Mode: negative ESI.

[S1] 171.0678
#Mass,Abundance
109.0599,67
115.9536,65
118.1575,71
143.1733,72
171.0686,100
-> Composition C9H7N4-; not identified further. This scan alone may not settle the call. The spectrum may be mixed. RT = 19.3 min Collision energy 77.

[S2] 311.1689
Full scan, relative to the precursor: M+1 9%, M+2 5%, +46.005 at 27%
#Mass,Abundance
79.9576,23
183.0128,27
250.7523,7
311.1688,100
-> Tentatively C11-LAS, CCCCCCC(CCCC)c1ccc(S(=O)(=O)O)cc1 or a related isomer (C17H28O3S, [M-H]-). Likely class: Benzene and substituted derivatives. RT = 19.4 min Collision energy 77.
Peaks: 311.1688 C17H27O3S- precursor; 183.0128 C8H7O3S-
Ranked candidates for C17H28O3S [M-H]-: 4-undecylbenzenesulfonic acid, CCCCCCCCCCCc1ccc(S(=O)(=O)O)cc1: 14%; 2-undecan-4-ylbenzenesulfonic acid, CCCCCCCC(CCC)c1ccccc1S(=O)(=O)O: 6%; 2-undecan-6-ylbenzenesulfonic acid, CCCCCC(CCCCC)c1ccccc1S(=O)(=O)O: 4%; 4-undecan-2-ylbenzenesulfonic acid, CCCCCCCCCC(C)c1ccc(S(=O)(=O)O)cc1: 4%; C11-LAS, CCCCCCC(CCCC)c1ccc(S(=O)(=O)O)cc1: 3%; none of these: 69%

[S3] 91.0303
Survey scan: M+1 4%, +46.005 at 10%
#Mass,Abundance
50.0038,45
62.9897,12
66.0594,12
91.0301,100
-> Ion C5H3N2-, likely [M-H]- of C5H4N2; structure open. RT = 19.4 min Collision energy 77.
Peaks: 91.0301 C5H3N2- precursor; 50.0038 C3N- loss of C2H3N
Ranked candidates for C5H4N2 [M-H]-: Pyrrole-2-carbonitrile, N#Cc1ccc[nH]1: 30%; 1H-pyrrole-3-carbonitrile, N#Cc1cc[nH]c1: 5%; none of these: 65%

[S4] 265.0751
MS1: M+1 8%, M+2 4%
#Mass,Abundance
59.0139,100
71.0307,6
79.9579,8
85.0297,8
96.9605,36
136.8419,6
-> Composition C10H17O6S-; not identified further. This scan alone may not settle the call. RT = 19.4 min Collision energy 77.
Peaks: 96.9605 HO4S-; 85.0297 C4H5O2-; 59.0139 C2H3O2-

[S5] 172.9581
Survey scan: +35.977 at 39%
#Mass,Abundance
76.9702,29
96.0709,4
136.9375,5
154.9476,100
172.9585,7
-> Ion formula probably C2H5O5S2-. This scan alone may not settle the call. RT = 19.4 min Collision energy 77.
Peaks: 172.9585 C2H5O5S2- precursor; 154.9476 C2H3O4S2- loss of H2O; 136.9375 C2HO3S2- loss of 2 H2O; 76.9702 CHO2S- loss of CH4O3S

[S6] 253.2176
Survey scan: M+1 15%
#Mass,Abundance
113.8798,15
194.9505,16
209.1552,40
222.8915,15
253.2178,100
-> Ion C16H29O2-, likely [M-H]- of C16H30O2; structure open. RT = 19.4 min Collision energy 77.

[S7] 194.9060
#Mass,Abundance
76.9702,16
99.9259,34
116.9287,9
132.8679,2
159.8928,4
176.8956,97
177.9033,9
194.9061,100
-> Reads as inorganic or metal-containing ion. RT = 19.4 min Collision energy 77.

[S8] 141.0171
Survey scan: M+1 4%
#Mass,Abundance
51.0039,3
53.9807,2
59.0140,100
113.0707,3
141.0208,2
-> Ion formula probably C4H6NaO4-. This ion alone may not settle the call. RT = 19.4 min Collision energy 77.
Peaks: 59.0140 C2H3O2- loss of C2H3NaO2

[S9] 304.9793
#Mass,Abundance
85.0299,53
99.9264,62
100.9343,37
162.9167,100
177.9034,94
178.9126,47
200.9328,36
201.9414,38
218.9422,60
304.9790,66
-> Reads as inorganic or metal-containing ion. RT = 19.4 min Collision energy 77.

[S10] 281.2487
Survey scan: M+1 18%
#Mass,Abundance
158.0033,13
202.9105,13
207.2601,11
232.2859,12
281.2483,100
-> Composition C18H33O2-; not identified further. RT = 19.4 min Collision energy 77.

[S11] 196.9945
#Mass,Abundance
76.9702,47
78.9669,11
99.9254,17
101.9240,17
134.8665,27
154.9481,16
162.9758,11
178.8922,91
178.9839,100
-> Reads as inorganic or metal-containing ion. The spectrum may be mixed. RT = 19.4 min Collision energy 77.

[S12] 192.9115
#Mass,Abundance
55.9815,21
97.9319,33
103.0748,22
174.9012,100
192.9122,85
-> Reads as inorganic or metal-containing ion. RT = 19.4 min Collision energy 77.

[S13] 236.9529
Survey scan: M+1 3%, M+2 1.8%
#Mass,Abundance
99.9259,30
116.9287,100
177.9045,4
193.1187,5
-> Reads as iron adduct ion (FeC5H9O5S-). RT = 19.4 min Collision energy 77.

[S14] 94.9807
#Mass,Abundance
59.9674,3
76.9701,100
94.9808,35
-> Ion CH3O3S-, likely [M-H]- of CH4O3S; structure open. This scan alone may not settle the call. RT = 19.4 min Collision energy 77.
Peaks: 94.9808 CH3O3S- precursor; 76.9701 CHO2S- loss of H2O
Ranked candidates for CH4O3S [M-H]-: Methanesulfonic acid, CS(=O)(=O)O: 29%; C=S(=O)(O)O: 5%; hydroxymethanesulfinic acid, O=S(O)CO: 3%; none of these: 63%

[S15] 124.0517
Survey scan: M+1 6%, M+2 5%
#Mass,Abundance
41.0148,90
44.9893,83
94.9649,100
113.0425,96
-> Ion formula probably C5H6N3O-. RT = 19.4 min Collision energy 77.

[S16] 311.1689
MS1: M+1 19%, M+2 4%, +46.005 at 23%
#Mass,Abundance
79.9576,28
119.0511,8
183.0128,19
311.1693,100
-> Ion C17H27O3S-, likely [M-H]- of C17H28O3S; structure open. Likely class: Benzene and substituted derivatives. RT = 19.4 min Collision energy 77.
Peaks: 311.1693 C17H27O3S- precursor; 183.0128 C8H7O3S-; 119.0511 C8H7O-
Ranked candidates for C17H28O3S [M-H]-: C11-LAS, CCCCCCC(CCCC)c1ccc(S(=O)(=O)O)cc1: 6%; 4-undecylbenzenesulfonic acid, CCCCCCCCCCCc1ccc(S(=O)(=O)O)cc1: 4%; none of these: 90%

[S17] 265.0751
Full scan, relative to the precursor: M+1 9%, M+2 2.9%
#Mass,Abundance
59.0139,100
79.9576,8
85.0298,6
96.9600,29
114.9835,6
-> Composition C10H17O6S-; not identified further. This scan alone may not settle the call. RT = 19.4 min Collision energy 77.
Peaks: 96.9600 HO4S-; 85.0298 C4H5O2-; 59.0139 C2H3O2-

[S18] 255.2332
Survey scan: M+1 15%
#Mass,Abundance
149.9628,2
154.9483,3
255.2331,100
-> Composition C16H31O2-; not identified further. This scan alone may not settle the call. RT = 19.4 min Collision energy 77.

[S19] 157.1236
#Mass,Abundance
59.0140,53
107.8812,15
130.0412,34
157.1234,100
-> Ion C9H17O2-, likely [M-H]- of C9H18O2; structure open. The spectrum may be mixed. RT = 19.4 min Collision energy 77.
Peaks: 157.1234 C9H17O2- precursor; 59.0140 C2H3O2- loss of C7H14
Ranked candidates for C9H18O2 [M-H]-: Heptyl acetate, CCCCCCCOC(C)=O: 28%; none of these: 72%

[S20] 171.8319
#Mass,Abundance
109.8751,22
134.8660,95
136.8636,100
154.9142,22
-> Reads as inorganic or metal-containing ion. RT = 19.4 min Collision energy 77.

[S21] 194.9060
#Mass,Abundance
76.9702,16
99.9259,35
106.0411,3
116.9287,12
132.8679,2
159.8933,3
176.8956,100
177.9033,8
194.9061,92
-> Reads as inorganic or metal-containing ion. RT = 19.4 min Collision energy 77.

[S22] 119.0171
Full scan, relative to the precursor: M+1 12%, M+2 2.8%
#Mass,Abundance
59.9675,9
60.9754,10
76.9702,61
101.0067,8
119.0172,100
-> Ion formula probably C4H7O2S-. Likely class: Sulfonyls. RT = 19.4 min Collision energy 77.
Peaks: 119.0172 C4H7O2S- precursor; 101.0067 C4H5OS- loss of H2O; 76.9702 CHO2S- loss of C3H6; 60.9754 CHOS- loss of C3H6O

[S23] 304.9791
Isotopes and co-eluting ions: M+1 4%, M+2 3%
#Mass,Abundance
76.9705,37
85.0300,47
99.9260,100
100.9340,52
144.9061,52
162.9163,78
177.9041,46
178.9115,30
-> Reads as inorganic or metal-containing ion. RT = 19.5 min Collision energy 77.

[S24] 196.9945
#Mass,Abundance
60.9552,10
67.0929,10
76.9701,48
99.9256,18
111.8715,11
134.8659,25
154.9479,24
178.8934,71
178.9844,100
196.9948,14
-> Reads as inorganic or metal-containing ion. The spectrum may be mixed. RT = 19.5 min Collision energy 77.

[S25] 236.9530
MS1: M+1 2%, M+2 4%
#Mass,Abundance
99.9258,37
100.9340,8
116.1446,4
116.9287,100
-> Reads as inorganic or metal-containing ion. This scan alone may not settle the call. RT = 19.5 min Collision energy 77.

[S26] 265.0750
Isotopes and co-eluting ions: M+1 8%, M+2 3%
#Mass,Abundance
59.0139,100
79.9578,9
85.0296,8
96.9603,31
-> Composition C10H17O6S-; not identified further. This scan alone may not settle the call. RT = 19.5 min Collision energy 77.
Peaks: 96.9603 HO4S-; 85.0296 C4H5O2-; 59.0139 C2H3O2-

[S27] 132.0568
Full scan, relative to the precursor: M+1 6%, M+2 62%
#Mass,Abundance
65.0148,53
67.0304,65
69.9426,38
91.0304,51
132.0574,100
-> Ion C7H6N3-, likely [M-H]- of C7H7N3; structure open. RT = 19.5 min Collision energy 77.
Peaks: 132.0574 C7H6N3- precursor; 91.0304 C5H3N2- loss of C2H3N; 67.0304 C3H3N2- loss of C4H3N; 65.0148 C3HN2- loss of C4H5N
Ranked candidates for C7H7N3 [M-H]-: 2-(1H-pyrrol-2-yl)-1H-imidazole, c1c[nH]c(-c2ncc[nH]2)c1: 13%; 2-pyrrol-1-yl-1H-imidazole, c1ccn(-c2ncc[nH]2)c1: 3%; none of these: 84%

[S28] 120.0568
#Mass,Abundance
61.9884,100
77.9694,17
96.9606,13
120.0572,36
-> Composition C6H6N3-; not identified further. This scan alone may not settle the call. Much of the strong signal is not assigned to this ion. The spectrum may be mixed. RT = 19.5 min Collision energy 77.

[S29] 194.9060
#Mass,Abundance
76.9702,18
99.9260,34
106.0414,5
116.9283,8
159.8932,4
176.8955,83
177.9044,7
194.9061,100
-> Reads as inorganic or metal-containing ion. RT = 19.5 min Collision energy 77.

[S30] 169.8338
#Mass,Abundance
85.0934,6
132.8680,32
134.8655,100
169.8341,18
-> Reads as inorganic or metal-containing ion. This scan alone may not settle the call. RT = 19.5 min Collision energy 77.

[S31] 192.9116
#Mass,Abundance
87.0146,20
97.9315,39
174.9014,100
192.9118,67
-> Reads as inorganic or metal-containing ion. RT = 19.5 min Collision energy 77.

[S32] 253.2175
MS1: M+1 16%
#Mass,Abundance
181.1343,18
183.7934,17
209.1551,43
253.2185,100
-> Ion C16H29O2-, likely [M-H]- of C16H30O2; structure open. RT = 19.5 min Collision energy 77.
Peaks: 253.2185 C16H29O2- precursor; 209.1551 C13H21O2- loss of C3H8

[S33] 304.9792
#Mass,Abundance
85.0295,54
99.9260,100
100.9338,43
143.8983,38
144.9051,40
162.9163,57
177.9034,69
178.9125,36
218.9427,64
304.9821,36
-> Reads as inorganic or metal-containing ion. RT = 19.5 min Collision energy 77.

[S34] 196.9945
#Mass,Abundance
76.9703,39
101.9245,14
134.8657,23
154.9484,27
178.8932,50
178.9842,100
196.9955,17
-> Reads as inorganic or metal-containing ion. The spectrum may be mixed. RT = 19.5 min Collision energy 77.

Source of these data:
Organism: Escherichia coli
Acquired on: Thermo Orbitrap Exploris 240
Dose: 4x MIC
Material: bacterial cell pellet
Strain: clinical isolate
Time: 2 h
Title: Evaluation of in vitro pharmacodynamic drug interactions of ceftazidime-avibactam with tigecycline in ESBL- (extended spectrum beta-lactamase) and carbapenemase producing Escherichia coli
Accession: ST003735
